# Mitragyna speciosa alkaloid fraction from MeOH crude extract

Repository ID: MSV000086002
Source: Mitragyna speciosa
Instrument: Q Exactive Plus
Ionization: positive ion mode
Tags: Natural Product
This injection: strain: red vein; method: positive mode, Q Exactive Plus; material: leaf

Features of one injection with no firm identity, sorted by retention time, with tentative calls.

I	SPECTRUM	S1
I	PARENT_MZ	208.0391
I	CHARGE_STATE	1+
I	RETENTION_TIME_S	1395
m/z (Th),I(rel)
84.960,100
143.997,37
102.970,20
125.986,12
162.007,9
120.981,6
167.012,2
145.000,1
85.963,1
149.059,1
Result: Probably not a sample metabolite as such: calcium adduct ion, CaC7H10N3O2+.

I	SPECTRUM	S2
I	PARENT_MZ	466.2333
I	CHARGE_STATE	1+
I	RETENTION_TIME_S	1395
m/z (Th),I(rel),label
466.233,100,C26H32N3O5+ precursor
434.207,72,C25H28N3O4+ loss of CH4O
390.217,57,C24H28N3O2+ loss of C2H4O3
305.165,31,C20H21N2O+
435.210,24,
391.220,14,
374.186,10,C23H24N3O2+ loss of C3H8O3
349.153,8,C21H21N2O3+
306.168,8,
321.160,6,C20H21N2O2+
Result: Ion C26H32N3O5+, likely [M+H]+ of C26H31N3O5; structure open.

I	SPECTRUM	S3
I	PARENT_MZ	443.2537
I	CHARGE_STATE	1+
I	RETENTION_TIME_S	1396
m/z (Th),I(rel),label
443.255,100,C25H35N2O5+ precursor
411.228,65,C24H31N2O4+ loss of CH4O
229.097,43,C13H13N2O2+
186.091,29,C12H12NO+
174.091,21,C11H12NO+
403.126,20,
412.232,17,
218.118,15,C13H16NO2+
188.107,13,C12H14NO+
200.108,13,C13H14NO+
Result: Ion C25H35N2O5+, likely [M+H]+ of C25H34N2O5; structure open.

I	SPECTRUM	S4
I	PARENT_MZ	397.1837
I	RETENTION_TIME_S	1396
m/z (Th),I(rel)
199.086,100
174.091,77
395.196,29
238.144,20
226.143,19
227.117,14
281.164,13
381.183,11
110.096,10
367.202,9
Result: Composition C18H30NaO8+; not identified further. Another ion of the same compound would help confirm this. Some main peaks are unassigned, so the spectrum may be mixed.

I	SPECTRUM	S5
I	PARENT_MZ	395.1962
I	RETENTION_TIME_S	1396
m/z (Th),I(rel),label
395.196,100,C23H27N2O4+ precursor
174.091,15,C11H12NO+
227.118,15,C14H15N2O+
381.180,14,C22H25N2O4+ loss of CH2
281.164,12,C18H21N2O+
380.172,9,C22H24N2O4+•
393.182,6,
252.125,5,C16H16N2O+•
230.146,4,
279.150,4,C18H19N2O+
Result: Ion C23H27N2O4+, likely [M+H]+ of C23H26N2O4; structure open.

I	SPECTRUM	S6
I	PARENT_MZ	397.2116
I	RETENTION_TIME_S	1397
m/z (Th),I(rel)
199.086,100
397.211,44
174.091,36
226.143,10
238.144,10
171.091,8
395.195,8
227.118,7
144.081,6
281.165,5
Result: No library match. Tentative formulas, best first: C23H29N2O4+, score 0.46. Low-mass fragments fit 171.091 C11H11N2+, 144.081 C10H10N+.

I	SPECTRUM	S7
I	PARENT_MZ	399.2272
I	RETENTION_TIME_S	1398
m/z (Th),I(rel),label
199.086,100,C12H11N2O+
399.227,62,C23H31N2O4+ precursor
174.091,33,C11H12NO+
200.090,15,
238.144,11,C13H20NO3+
226.143,11,C12H20NO3+
171.091,9,C11H11N2+
397.212,7,
144.081,7,C10H10N+
110.096,6,C7H12N+
Result: [M+H]+ of C23H30N2O4; probably Mitragynine, CCC1CN2CCc3c([nH]c4cccc(OC)c34)C2CC1C(=COC)C(=O)OC or a near isomer.

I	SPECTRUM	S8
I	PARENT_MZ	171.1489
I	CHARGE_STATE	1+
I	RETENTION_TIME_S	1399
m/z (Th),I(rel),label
171.149,100,C9H19N2O+ precursor
89.071,68,C3H9N2O+ loss of C6H10
72.045,48,C3H6NO+ loss of C6H13N
83.086,13,C6H11+ loss of C3H8N2O
55.055,4,C4H7+
88.953,3,
88.076,3,
90.075,2,
73.048,2,
57.070,1,
Result: Ion C9H19N2O+, likely [M+H]+ of C9H18N2O; structure open.
Chance of each structure for C9H18N2O [M+H]+: 3-Cyclohexyl-1,1-dimethylurea, CN(C)C(=O)NC1CCCCC1 0.14 | none of these 0.86

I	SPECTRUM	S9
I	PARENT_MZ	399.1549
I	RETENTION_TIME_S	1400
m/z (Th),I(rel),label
199.086,100,C12H11N2O+
174.091,46,C11H12NO+
397.216,18,
226.144,15,
200.090,13,
238.143,13,
171.091,8,C11H11N2+
110.096,8,C7H12N+
144.081,6,C10H10N+
367.202,6,
Result: Best ion formula, uncertain: C21H23N2O6+.

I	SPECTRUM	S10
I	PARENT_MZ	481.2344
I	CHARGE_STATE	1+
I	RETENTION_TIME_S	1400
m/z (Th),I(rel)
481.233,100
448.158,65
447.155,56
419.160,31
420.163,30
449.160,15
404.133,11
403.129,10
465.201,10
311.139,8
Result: Best ion formula, uncertain: C27H33N2O6+. Some main peaks are unassigned, so the spectrum may be mixed.

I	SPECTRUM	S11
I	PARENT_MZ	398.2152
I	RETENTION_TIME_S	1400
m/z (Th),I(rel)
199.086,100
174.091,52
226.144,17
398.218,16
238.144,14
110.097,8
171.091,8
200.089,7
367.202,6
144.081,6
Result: Ion C23H29N2O4+, likely [M+H]+ of C23H28N2O4; structure open. What was isolated is the M+1 isotope of that ion.

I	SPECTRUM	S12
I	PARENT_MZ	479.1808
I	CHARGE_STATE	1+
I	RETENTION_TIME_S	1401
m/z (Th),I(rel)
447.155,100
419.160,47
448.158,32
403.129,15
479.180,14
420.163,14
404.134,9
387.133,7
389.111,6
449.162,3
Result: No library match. Formula: undetermined. Losses from the precursor: CH4O to 447.155, C2H4O2 to 419.160.

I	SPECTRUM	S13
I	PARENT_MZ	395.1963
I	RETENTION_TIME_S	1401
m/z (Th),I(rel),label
395.196,100,C23H27N2O4+ precursor
381.180,15,C22H25N2O4+ loss of CH2
227.118,14,C14H15N2O+
174.091,13,C11H12NO+
281.165,12,C18H21N2O+
380.173,12,C22H24N2O4+•
252.124,6,C13H18NO4+
393.182,6,
279.149,6,C18H19N2O+
212.093,4,C13H12N2O+•
Result: Ion C23H27N2O4+, likely [M+H]+ of C23H26N2O4; structure open.

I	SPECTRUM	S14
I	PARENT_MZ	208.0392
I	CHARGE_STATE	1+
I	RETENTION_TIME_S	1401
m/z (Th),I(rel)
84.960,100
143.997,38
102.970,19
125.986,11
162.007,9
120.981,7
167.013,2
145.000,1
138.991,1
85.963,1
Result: Probably not a sample metabolite as such: calcium adduct ion, CaC7H10N3O2+.

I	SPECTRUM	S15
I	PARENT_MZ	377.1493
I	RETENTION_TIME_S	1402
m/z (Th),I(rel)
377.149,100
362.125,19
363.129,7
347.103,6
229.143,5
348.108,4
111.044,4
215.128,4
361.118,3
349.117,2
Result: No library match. Formula: undetermined. Losses from the precursor: C2H4 to 349.117. Low-mass fragments fit 111.044 C6H7O2+.

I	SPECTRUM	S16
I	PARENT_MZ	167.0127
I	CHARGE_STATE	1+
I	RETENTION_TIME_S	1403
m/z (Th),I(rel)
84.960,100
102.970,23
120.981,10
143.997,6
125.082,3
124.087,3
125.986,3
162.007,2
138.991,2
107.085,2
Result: Reads as inorganic or metal-containing ion.

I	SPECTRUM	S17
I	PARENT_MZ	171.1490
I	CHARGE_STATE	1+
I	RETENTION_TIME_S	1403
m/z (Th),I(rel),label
171.149,100,C9H19N2O+ precursor
89.071,70,C3H9N2O+ loss of C6H10
72.045,47,C3H6NO+ loss of C6H13N
83.086,14,C6H11+ loss of C3H8N2O
55.055,4,C4H7+
88.953,4,
90.075,2,
88.076,2,
148.977,2,
59.050,2,
Result: Ion C9H19N2O+, likely [M+H]+ of C9H18N2O; structure open.
Chance of each structure for C9H18N2O [M+H]+: 3-Cyclohexyl-1,1-dimethylurea, CN(C)C(=O)NC1CCCCC1 0.14 | none of these 0.86

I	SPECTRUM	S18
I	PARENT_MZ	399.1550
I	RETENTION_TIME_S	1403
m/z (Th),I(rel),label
174.091,100,C11H12NO+
397.213,37,
199.086,32,C12H11N2O+
226.143,28,
238.144,25,
110.096,18,C7H12N+
175.094,10,
367.200,10,
200.107,10,C13H14NO+
129.054,7,C6H9O3+
Result: Best ion formula, uncertain: C21H23N2O6+.

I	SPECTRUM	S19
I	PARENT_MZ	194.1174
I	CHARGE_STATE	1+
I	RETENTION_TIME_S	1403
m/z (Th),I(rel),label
194.117,100,C11H16NO2+ precursor
135.044,51,C8H7O2+ loss of C3H9N
89.060,26,
58.066,16,C3H8N+
71.952,10,
130.989,7,
133.086,5,
136.047,4,
112.978,3,
107.049,3,C7H7O+ loss of C4H9NO
Result: Best ion formula, uncertain: C11H16NO2+. This spectrum alone may not be enough to confirm it.

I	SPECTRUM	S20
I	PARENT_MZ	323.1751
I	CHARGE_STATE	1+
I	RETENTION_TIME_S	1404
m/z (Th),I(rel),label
323.175,100,C20H23N2O2+ precursor
249.138,15,C17H17N2+ loss of C3H6O2
293.128,8,C18H17N2O2+ loss of C2H6
321.161,7,
250.142,4,
294.133,4,
291.148,2,C19H19N2O+ loss of CH4O
294.099,2,
297.290,2,
Result: Ion C20H23N2O2+, likely [M+H]+ of C20H22N2O2; structure open.

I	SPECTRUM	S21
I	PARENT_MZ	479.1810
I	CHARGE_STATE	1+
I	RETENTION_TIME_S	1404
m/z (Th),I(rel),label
447.155,100,C23H24N2NaO6+ loss of CH4O
419.160,44,
448.158,33,
420.163,14,
479.180,14,C24H28N2NaO7+ precursor
403.128,13,
404.133,8,
387.134,4,
389.113,4,
449.158,4,
Result: Best ion formula, uncertain: C24H28N2NaO7+. Another ion of the same compound would help confirm this.

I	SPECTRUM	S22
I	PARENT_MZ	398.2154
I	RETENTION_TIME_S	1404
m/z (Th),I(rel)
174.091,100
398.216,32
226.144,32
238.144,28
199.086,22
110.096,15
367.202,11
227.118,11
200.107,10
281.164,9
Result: Ion C23H29N2O4+, likely [M+H]+ of C23H28N2O4; structure open. What was isolated is the M+1 isotope of that ion.

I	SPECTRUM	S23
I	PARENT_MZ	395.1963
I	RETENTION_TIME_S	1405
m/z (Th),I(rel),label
395.196,100,C23H27N2O4+ precursor
381.180,15,C22H25N2O4+ loss of CH2
174.091,14,C11H12NO+
227.118,12,C14H15N2O+
281.164,12,C18H21N2O+
380.173,9,C22H24N2O4+•
393.183,6,
252.125,4,C16H16N2O+•
279.148,4,C18H19N2O+
251.118,4,C16H15N2O+
Result: Ion C23H27N2O4+, likely [M+H]+ of C23H26N2O4; structure open.

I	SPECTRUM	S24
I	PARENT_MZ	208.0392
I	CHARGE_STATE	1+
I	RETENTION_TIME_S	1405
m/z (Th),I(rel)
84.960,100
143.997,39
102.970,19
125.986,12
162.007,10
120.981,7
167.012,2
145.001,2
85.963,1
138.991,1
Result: Probably not a sample metabolite as such: calcium adduct ion, CaC7H10N3O2+.

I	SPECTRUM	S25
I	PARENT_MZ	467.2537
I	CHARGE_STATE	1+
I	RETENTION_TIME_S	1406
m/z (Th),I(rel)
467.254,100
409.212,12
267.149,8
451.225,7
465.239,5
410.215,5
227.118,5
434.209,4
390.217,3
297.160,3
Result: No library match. Tentative formulas, best first: C27H35N2O5+, score 0.30.

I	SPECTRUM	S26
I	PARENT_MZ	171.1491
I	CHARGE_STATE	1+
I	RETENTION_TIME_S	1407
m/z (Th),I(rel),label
171.149,100,C9H19N2O+ precursor
89.071,74,C3H9N2O+ loss of C6H10
72.045,47,C3H6NO+ loss of C6H13N
83.086,13,C6H11+ loss of C3H8N2O
55.055,4,C4H7+
88.953,3,
90.074,3,
88.076,2,
111.055,2,
57.070,2,
Result: Ion C9H19N2O+, likely [M+H]+ of C9H18N2O; structure open.
Chance of each structure for C9H18N2O [M+H]+: 3-Cyclohexyl-1,1-dimethylurea, CN(C)C(=O)NC1CCCCC1 0.14 | none of these 0.86

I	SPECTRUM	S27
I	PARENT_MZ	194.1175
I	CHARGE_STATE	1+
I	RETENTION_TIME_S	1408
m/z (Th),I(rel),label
194.117,100,C11H16NO2+ precursor
135.044,51,C8H7O2+ loss of C3H9N
89.060,24,
58.066,16,C3H8N+
71.952,12,
130.989,7,
133.086,6,
136.047,5,
112.978,3,
107.049,3,C7H7O+ loss of C4H9NO
Result: Best ion formula, uncertain: C11H16NO2+. This spectrum alone may not be enough to confirm it.

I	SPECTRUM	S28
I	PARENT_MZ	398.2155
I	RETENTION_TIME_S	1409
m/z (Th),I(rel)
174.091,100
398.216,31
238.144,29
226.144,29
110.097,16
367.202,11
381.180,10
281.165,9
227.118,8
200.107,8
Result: Ion C23H29N2O4+, likely [M+H]+ of C23H28N2O4; structure open. What was isolated is the M+1 isotope of that ion.

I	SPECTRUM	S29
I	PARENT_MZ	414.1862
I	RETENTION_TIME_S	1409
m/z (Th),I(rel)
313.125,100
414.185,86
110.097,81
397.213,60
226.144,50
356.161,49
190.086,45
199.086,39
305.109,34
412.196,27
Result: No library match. Formula: undetermined. Low-mass fragments fit 110.097 C7H12N+.

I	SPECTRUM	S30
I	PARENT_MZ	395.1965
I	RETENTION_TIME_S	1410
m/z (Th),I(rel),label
395.197,100,C23H27N2O4+ precursor
381.179,15,C22H25N2O4+ loss of CH2
227.118,15,C14H15N2O+
174.091,13,C11H12NO+
281.165,12,C18H21N2O+
380.172,10,C22H24N2O4+•
279.148,7,C18H19N2O+
251.118,5,C16H15N2O+
252.124,5,C13H18NO4+
393.182,5,
Result: Ion C23H27N2O4+, likely [M+H]+ of C23H26N2O4; structure open.

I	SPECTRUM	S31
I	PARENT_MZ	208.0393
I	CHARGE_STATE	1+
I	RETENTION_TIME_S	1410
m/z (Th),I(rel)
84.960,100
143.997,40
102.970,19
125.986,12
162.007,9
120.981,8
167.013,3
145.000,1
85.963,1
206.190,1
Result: Probably not a sample metabolite as such: calcium adduct ion, CaC7H10N3O2+.

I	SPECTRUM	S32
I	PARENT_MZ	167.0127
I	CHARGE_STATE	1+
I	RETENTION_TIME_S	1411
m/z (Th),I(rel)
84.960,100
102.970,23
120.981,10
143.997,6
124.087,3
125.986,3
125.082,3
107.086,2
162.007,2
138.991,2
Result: Reads as inorganic or metal-containing ion.

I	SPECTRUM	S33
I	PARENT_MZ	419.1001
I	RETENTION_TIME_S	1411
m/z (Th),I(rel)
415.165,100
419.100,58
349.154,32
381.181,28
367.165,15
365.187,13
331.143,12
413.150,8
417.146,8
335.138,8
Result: Composition C21H20KN2O5+; not identified further. Another ion of the same compound would help confirm this. Some main peaks are unassigned, so the spectrum may be mixed.

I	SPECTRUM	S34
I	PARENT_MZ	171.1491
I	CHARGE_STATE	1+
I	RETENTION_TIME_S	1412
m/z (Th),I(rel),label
171.149,100,C9H19N2O+ precursor
89.071,73,C3H9N2O+ loss of C6H10
72.045,47,C3H6NO+ loss of C6H13N
83.086,13,C6H11+ loss of C3H8N2O
55.055,3,C4H7+
88.953,3,
88.076,3,
90.074,2,
153.065,2,
73.048,2,
Result: Ion C9H19N2O+, likely [M+H]+ of C9H18N2O; structure open.
Chance of each structure for C9H18N2O [M+H]+: 3-Cyclohexyl-1,1-dimethylurea, CN(C)C(=O)NC1CCCCC1 0.14 | none of these 0.86
